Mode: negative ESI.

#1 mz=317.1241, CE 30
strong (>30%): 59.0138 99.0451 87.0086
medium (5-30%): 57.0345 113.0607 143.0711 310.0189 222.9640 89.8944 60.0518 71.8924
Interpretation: Tentative composition C14H21O8-. (p = 0.57) The spectrum may be mixed. RT 13.5 min.

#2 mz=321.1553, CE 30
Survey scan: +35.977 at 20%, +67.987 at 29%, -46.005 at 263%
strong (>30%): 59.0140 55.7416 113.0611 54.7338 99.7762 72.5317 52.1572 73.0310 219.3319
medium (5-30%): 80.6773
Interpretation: Tentative composition C14H25O8-. Much of the strong signal is not assigned to this ion. RT 13.5 min.

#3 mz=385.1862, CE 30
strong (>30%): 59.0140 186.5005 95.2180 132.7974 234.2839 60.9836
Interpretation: Composition C19H29O8-; not identified further. A better scan would help confirm this. Much of the strong signal is not assigned to this ion. The spectrum may be mixed. RT 13.5 min.

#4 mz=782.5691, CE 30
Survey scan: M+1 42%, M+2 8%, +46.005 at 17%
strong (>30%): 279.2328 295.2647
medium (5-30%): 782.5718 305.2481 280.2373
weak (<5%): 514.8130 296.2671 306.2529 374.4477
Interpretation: Ion C44H81NO8P-, likely [M-H]- of C44H82NO8P; structure open. Likely class: Glycerophospholipids. (p = 0.99). RT 13.5 min.

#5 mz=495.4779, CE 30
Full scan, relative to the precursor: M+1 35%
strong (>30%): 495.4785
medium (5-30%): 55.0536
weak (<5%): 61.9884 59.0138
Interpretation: Tentative composition C32H63O3-. A better scan would help confirm this. RT 13.5 min.

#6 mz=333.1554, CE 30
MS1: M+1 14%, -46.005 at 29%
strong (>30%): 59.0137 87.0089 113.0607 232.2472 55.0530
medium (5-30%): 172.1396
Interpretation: Composition C15H25O8-; not identified further. A better scan would help confirm this. (p = 0.96). RT 13.5 min.

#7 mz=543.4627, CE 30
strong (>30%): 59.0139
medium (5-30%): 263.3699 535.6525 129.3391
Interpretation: Tentative composition C32H63O6-. A better scan would help confirm this. (p = 0.88) The spectrum may be mixed. RT 13.5 min.

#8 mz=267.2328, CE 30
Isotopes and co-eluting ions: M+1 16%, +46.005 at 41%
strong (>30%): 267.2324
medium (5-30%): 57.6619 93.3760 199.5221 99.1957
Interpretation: Tentative composition C17H31O2-. This ion alone may not settle the call. RT 13.5 min.

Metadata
Acquired on: Thermo Orbitrap ID-X Tribrid
Preparation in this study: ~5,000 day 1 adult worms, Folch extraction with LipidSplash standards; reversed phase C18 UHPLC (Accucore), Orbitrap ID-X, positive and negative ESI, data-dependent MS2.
Method: negative mode lipidomics, C18
Run type: pooled QC
Run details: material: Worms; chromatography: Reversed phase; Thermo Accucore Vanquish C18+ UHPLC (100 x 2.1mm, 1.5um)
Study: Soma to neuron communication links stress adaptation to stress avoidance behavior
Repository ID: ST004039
